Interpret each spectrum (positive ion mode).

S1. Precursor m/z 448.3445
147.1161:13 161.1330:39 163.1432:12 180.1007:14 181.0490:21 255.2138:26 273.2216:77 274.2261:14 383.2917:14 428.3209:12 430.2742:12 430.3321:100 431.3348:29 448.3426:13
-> Composition C27H46NO4+; not identified further. Class: Steroids and steroid derivatives. A better scan would help confirm this. Estimated probability 0.97. RT 3.5 min.
Peak formulas, by exact mass: 147.1161 C11H15+; 161.1330 C12H17+; 181.0490 C9H9O4+; 273.2216 C19H29O+; 430.3321 C27H44NO3+; 448.3426 C27H46NO4+ precursor

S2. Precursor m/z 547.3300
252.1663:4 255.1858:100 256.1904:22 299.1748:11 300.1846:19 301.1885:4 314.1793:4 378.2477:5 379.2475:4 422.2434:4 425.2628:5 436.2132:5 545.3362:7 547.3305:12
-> C32H43N4O4+; most likely C32H42N4O4 as [M+H]+. No structure assigned. A better scan would help confirm this. Estimated probability 0.74. RT 3.9 min.
Peak formulas, by exact mass: 255.1858 C17H23N2+; 299.1748 C18H23N2O2+; 300.1846 C18H24N2O2+•; 422.2434 C25H32N3O3+; 547.3305 C32H43N4O4+ precursor

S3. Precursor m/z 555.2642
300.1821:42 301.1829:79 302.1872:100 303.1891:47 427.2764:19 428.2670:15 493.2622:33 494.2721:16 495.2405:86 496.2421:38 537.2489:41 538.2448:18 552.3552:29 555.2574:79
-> Mass differences fit C2H4O2 to 495.2405. RT 3.7 min.

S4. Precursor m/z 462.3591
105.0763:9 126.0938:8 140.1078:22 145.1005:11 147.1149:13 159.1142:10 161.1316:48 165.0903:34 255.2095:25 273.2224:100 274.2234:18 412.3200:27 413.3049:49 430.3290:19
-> Composition C28H48NO4+; not identified further. A better scan would help confirm this. Estimated probability 0.94. RT 3.6 min.
Peak formulas, by exact mass: 140.1078 C8H14NO+; 145.1005 C11H13+; 165.0903 C10H13O2+; 273.2224 C19H29O+; 412.3200 C27H42NO2+; 413.3049 C27H41O3+

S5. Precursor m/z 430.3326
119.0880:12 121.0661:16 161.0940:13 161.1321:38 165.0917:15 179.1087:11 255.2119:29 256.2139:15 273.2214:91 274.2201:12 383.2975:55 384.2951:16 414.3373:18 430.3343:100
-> Composition C27H44NO3+; not identified further. A better scan would help confirm this. RT 3.8 min.

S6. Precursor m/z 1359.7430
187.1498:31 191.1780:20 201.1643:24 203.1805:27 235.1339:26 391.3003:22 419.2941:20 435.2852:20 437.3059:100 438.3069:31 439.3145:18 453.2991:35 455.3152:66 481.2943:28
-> Likely Coreanoside F1, CC1CCC2(C(=O)OC3OC(CO)C(O)C(O)C3O)CCC3(C)C(=CCC4C5(C)CC(O)C(O)C(C)(C(=O)OC6C(O)CC7(C)C(CCC8(C)C7CC=C7C9C(C(=O)OC%10OC(CO)C(O)C(O)C%10O)(CCC(C)C9(C)O)CCC78C)C6(CO)C(=O)O)C5CCC43C)C2C1(C)O or a close isomer (C72H110O24, [M+H]+). Estimated probability 0.85. RT 3.8 min.
Chance of each structure for C72H110O24 [M+H]+: Coreanoside F1, CC1CCC2(C(=O)OC3OC(CO)C(O)C(O)C3O)CCC3(C)C(=CCC4C5(C)CC(O)C(O)C(C)(C(=O)OC6C(O)CC7(C)C(CCC8(C)C7CC=C7C9C(C(=O)OC%10OC(CO)C(O)C(O)C%10O)(CCC(C)C9(C)O)CCC78C)C6(CO)C(=O)O)C5CCC43C)C2C1(C)O, p=19%; CC1(C)CCC2(C(=O)OC3OC(CO)C(O)C(O)C3O)CCC3(C)C(=CCC4C5(C)CC(O)C(O)C(C)(C(=O)OC6C(O)CC7(C)C(CCC8(C)C7CC=C7C9C(O)C(C)(C)CCC9(C(=O)OC9OC(CO)C(O)C(O)C9O)CCC78C)C6(CO)C(=O)O)C5CCC43C)C2C1O, p=7%; none of these, p=74%
Peak formulas, by exact mass: 201.1643 C15H21+; 203.1805 C15H23+; 235.1339 C14H19O3+; 391.3003 C28H39O+; 419.2941 C29H39O2+; 437.3059 C29H41O3+; 453.2991 C29H41O4+; 455.3152 C29H43O4+; 481.2943 C30H41O5+

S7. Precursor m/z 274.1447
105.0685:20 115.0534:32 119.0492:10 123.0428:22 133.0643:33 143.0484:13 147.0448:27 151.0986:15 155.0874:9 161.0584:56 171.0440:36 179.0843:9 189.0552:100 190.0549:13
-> C16H20NO3+; most likely C16H19NO3 as [M+H]+. No structure assigned. A better scan would help confirm this. Estimated probability 0.73. RT 3.7 min.
Peak formulas, by exact mass: 115.0534 C9H7+; 119.0492 C8H7O+; 133.0643 C9H9O+; 143.0484 C10H7O+; 147.0448 C9H7O2+; 151.0986 C9H13NO+•; 171.0440 C11H7O2+; 189.0552 C11H9O3+

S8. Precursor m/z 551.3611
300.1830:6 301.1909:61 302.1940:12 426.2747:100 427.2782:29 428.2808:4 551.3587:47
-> Tentative composition C32H47N4O4+. Estimated probability 0.50. RT 3.8 min.
Peak formulas, by exact mass: 301.1909 C18H25N2O2+; 426.2747 C25H36N3O3+; 551.3587 C32H47N4O4+ precursor

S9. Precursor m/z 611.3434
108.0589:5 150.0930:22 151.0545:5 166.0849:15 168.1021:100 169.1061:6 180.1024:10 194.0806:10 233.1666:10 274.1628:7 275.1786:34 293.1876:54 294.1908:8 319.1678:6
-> C33H47N4O7+; most likely C33H46N4O7 as [M+H]+. No structure assigned. Class: Tetrapyrroles and derivatives. Estimated probability 0.80. RT 3.9 min.
Peak formulas, by exact mass: 151.0545 C12H7+; 166.0849 C7H10N4O+•; 168.1021 C9H14NO2+; 180.1024 C10H14NO2+; 194.0806 C10H12NO3+; 275.1786 C21H23+; 293.1876 C16H25N2O3+

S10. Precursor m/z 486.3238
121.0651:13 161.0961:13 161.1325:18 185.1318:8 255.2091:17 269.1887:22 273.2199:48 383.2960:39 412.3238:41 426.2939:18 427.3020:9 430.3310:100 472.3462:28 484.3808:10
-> Mass differences fit C2H2O3 to 412.3238. Fragments with one fitting formula: 161.1325 C12H17+, 121.0651 C8H9O+. RT 3.8 min.

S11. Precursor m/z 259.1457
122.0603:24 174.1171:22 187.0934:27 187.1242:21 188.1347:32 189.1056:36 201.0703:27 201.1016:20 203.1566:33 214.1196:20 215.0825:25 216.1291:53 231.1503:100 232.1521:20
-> Mass differences fit CO to 231.1503. Fragments with one fitting formula: 122.0603 C7H8NO+. RT 3.7 min.

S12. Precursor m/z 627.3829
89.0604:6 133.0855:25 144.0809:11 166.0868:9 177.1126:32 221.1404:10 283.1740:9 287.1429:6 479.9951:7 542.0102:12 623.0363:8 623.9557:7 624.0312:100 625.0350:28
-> Fragments with one fitting formula: 144.0809 C10H10N+, 89.0604 C4H9O2+. RT 3.4 min.

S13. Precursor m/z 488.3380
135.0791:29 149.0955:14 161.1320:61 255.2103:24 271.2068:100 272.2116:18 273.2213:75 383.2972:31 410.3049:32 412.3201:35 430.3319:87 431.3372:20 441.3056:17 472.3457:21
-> Tentative composition C29H46NO5+. Estimated probability 0.59. RT 3.9 min.
Chance of each structure for C29H45NO5 [M+H]+: CC(=O)OC1CCC2(C)C(CCC3C2CCC2(C)C3CC3OC4(OCC(C)CC4=NO)C(C)C32)C1, p=30%; none of these, p=70%
Peak formulas, by exact mass: 149.0955 C10H13O+; 161.1320 C12H17+; 255.2103 C19H27+; 271.2068 C19H27O+; 273.2213 C19H29O+; 410.3049 C27H40NO2+; 412.3201 C27H42NO2+; 430.3319 C27H44NO3+

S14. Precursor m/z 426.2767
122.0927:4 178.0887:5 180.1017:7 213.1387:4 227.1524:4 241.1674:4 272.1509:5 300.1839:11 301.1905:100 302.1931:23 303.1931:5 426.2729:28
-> Tentative composition C25H36N3O3+. A better scan would help confirm this. Estimated probability 0.75. RT 3.4 min.
Peak formulas, by exact mass: 122.0927 C3H12N3O2+; 180.1017 C10H14NO2+; 300.1839 C18H24N2O2+•; 301.1905 C18H25N2O2+; 426.2729 C25H36N3O3+ precursor

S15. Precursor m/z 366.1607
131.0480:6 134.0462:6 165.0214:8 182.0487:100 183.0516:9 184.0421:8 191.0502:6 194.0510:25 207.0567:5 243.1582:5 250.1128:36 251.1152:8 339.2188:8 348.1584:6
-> C16H24N5O3S+; most likely C16H23N5O3S as [M+H]+. No structure assigned. Class: Purine nucleosides. Estimated probability 0.80. RT 3.9 min.
Chance of each structure for C16H23N5O3S [M+H]+: CSc1nc(NCC=C(C)C)c2ncn(C3OC(CO)CC3O)c2n1 (in silico), p=9%; CSc1nc(NCC=C(C)C)c2ncn(C3OC(C)C(O)C3O)c2n1 (in silico), p=5%; CSc1nc(NCC=C(C)CO)c2ncn(C3CCC(CO)O3)c2n1, p=3%; none of these, p=83%
Peak formulas, by exact mass: 134.0462 C5H4N5+; 182.0487 C6H8N5S+; 184.0421 C8H10NO2S+; 194.0510 C9H10N2OS+•; 250.1128 C11H16N5S+

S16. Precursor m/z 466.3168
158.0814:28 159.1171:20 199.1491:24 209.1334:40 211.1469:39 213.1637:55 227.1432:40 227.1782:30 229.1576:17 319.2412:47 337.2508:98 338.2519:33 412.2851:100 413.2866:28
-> Composition C26H44NO6+; not identified further. A better scan would help confirm this. RT 4.0 min.

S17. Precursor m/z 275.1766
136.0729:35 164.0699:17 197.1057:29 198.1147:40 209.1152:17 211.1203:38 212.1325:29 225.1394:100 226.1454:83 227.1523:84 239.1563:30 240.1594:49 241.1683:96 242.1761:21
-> Probably not a sample metabolite as such: calcium adduct ion, CaC13H28N2Na+. Estimated probability 0.65. RT 3.7 min.

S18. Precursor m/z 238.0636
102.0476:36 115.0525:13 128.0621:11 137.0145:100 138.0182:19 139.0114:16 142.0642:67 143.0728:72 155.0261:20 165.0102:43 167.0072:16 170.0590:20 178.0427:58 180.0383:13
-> Tentative composition C13H13KNO+. This ion alone may not settle the call. RT 3.6 min.

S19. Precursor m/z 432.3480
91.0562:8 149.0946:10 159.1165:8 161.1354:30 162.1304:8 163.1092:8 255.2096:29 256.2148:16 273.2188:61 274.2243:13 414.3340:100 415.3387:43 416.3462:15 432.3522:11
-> Composition C27H46NO3+; not identified further. A better scan would help confirm this. RT 3.4 min.

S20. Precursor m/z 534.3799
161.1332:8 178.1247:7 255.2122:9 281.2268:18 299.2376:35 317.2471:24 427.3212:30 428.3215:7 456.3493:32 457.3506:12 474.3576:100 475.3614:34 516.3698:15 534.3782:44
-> C31H52NO6+; most likely C31H51NO6 as [M+H]+. No structure assigned. Estimated probability 0.73. RT 3.8 min.
Peak formulas, by exact mass: 161.1332 C12H17+; 255.2122 C19H27+; 281.2268 C21H29+; 299.2376 C21H31O+; 317.2471 C21H33O2+; 427.3212 C28H43O3+; 456.3493 C29H46NO3+; 474.3576 C29H48NO4+; 516.3698 C31H50NO5+; 534.3782 C31H52NO6+ precursor

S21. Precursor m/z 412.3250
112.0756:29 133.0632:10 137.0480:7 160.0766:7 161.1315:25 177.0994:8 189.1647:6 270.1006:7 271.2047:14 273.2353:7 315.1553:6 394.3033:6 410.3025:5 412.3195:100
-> Not annotated. RT 3.9 min.

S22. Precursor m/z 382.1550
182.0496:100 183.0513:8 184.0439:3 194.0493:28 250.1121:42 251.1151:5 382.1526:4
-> [M+H]+ of C16H23N5O4S, probably CSc1nc(NCC=C(C)C)c2ncn(C3OC(CO)C(O)C3O)c2n1. Estimated probability 0.74. RT 3.6 min.
Chance of each structure for C16H23N5O4S [M+H]+: CSc1nc(NCC=C(C)C)c2ncn(C3OC(CO)C(O)C3O)c2n1, p=74%; none of these, p=26%
Peak formulas, by exact mass: 182.0496 C6H8N5S+; 250.1121 C11H16N5S+; 382.1526 C16H24N5O4S+ precursor

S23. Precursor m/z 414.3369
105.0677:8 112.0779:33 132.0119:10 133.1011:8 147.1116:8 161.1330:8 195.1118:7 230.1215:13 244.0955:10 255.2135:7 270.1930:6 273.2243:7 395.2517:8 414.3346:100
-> Tentative composition C27H44NO2+. RT 4.0 min.

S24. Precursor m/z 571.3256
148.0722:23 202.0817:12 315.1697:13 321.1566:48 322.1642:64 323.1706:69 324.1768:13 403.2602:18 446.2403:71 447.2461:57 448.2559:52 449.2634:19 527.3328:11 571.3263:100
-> Tentative composition C32H44N4NaO4+. Estimated probability 0.66. RT 3.7 min.
Peak formulas, by exact mass: 148.0722 C4H10N3O3+; 202.0817 C7H12N3O4+; 446.2403 C25H33N3NaO3+; 448.2559 C25H35N3NaO3+; 449.2634 C25H36N3NaO3+•; 571.3263 C32H44N4NaO4+ precursor

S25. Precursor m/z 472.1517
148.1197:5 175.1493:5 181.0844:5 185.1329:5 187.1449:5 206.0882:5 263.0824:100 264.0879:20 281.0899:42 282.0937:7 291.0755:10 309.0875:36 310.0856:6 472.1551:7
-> C26H22N3O6+; most likely C26H21N3O6 as [M+H]+. No structure assigned. Estimated probability 0.86. RT 4.0 min.
Chance of each structure for C26H21N3O6 [M+H]+: O=C(NC(Cc1ccc(O)cc1)C(=O)O)c1cc2c([nH]c3ccccc32)c(-c2ccc(CO)o2)n1 (in silico), p=21%; none of these, p=79%
Peak formulas, by exact mass: 263.0824 C16H11N2O2+; 281.0899 C13H15NO6+•; 291.0755 C17H11N2O3+; 309.0875 C17H13N2O4+; 310.0856 C21H12NO2+; 472.1551 C26H22N3O6+ precursor

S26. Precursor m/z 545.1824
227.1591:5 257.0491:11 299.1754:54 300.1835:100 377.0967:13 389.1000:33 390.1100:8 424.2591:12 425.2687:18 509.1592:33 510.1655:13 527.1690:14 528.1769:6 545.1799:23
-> Mass differences fit 2 H2O to 509.1592. Ranked ion formulas (unconfirmed): C23H33N2O11S+ (score 0.19, explains 83%). RT 3.7 min.

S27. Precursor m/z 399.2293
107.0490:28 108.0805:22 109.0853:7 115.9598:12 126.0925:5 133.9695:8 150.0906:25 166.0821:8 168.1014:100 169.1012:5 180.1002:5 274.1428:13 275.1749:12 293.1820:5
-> C23H31N2O4+; most likely C23H30N2O4 as [M+H]+. No structure assigned. Estimated probability 0.80. RT 3.6 min.
Peak formulas, by exact mass: 107.0490 C7H7O+; 108.0805 C7H10N+; 150.0906 C9H12NO+; 168.1014 C9H14NO2+; 169.1012 C13H13+; 274.1428 C16H20NO3+; 275.1749 C16H23N2O2+

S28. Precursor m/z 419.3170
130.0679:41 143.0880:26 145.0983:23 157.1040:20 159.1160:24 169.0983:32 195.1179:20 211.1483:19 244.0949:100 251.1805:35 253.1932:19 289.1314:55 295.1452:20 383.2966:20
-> Tentative composition C26H43O4+. A better scan would help confirm this. Some main peaks are unassigned, so the spectrum may be mixed. RT 4.0 min.

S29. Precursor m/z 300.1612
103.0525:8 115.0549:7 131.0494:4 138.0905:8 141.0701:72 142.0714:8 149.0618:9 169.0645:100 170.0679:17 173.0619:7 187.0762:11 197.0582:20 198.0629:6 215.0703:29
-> Fragments with one fitting formula: 141.0701 C11H9+, 115.0549 C9H7+. Ranked ion formulas (unconfirmed): C18H22NO3+ (score 0.45, explains 49%). RT 4.0 min.

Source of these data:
Organism or sample type: Homo sapiens and Solanum lycopersicum mixture
Acquired on: maXis
Study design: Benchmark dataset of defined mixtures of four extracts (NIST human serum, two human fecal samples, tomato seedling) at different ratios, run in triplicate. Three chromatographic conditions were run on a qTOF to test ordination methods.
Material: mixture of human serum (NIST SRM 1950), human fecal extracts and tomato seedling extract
Extract: 70/30 methanol/water, SPE Oasis HLB
Serum percent: 0
Title: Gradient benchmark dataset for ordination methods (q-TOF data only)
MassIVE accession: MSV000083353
